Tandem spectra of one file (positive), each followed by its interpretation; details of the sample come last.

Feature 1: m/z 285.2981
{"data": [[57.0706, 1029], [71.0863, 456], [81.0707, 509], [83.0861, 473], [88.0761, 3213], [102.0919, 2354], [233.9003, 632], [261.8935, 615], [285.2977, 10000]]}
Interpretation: Best ion formula, uncertain: C18H38NO+. The selected precursor is its M+1 isotope peak. Eluted at 501 s.

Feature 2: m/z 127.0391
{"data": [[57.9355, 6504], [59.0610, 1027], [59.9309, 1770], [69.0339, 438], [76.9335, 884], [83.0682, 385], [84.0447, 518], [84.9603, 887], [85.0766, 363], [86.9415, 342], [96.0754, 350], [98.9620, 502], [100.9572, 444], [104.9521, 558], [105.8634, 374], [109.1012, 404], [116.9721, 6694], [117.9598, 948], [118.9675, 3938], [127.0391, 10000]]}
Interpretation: Likely inorganic or metal-containing ion. Eluted at 502 s.

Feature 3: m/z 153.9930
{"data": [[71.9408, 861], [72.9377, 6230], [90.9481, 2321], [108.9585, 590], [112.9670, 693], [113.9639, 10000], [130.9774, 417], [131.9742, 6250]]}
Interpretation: Likely inorganic or metal-containing ion. Eluted at 715 s.

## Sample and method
Acquired on: Q Exactive
Sample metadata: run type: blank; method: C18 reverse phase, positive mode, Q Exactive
Study: ONR Primary - Stool and Plasma
Repository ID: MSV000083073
